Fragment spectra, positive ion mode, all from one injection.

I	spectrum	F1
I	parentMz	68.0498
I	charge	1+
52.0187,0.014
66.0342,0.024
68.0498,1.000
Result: Ion C4H6N+, likely [M+H]+ of C4H5N; structure open. Retention 6.0 min.

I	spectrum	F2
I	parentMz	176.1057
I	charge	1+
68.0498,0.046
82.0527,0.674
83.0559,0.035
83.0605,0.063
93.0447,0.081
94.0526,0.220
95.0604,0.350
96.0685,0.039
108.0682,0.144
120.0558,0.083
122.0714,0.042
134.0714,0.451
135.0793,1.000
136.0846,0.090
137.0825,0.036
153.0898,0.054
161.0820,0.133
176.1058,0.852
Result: Tentative composition C11H14NO+. This spectrum alone may not be enough to confirm it. Retention 6.0 min.

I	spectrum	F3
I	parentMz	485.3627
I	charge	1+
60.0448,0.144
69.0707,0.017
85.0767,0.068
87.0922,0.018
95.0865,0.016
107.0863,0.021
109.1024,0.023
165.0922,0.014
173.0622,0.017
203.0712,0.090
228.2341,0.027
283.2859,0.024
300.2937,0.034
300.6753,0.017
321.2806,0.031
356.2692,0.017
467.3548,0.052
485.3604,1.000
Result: Tentative composition C31H49O4+. Retention 6.1 min.

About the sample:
Source: Mus musculus
Acquired on: Q-Exactive
Preparation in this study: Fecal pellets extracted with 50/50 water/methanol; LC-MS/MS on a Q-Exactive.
Treatment: intermittent hypoxia (IHH)
Time: collection 3
Material: feces
Latitude and longitude as deposited: 32.84 N, 117.26 W
Extract: 50/50 water/methanol
Cage: 5
Dose: 6 weeks
Medium: high-fat diet
Setting: In chamber
Genotype: LDLR knockout
Project: Mouse Fecal Metabolites
Accession: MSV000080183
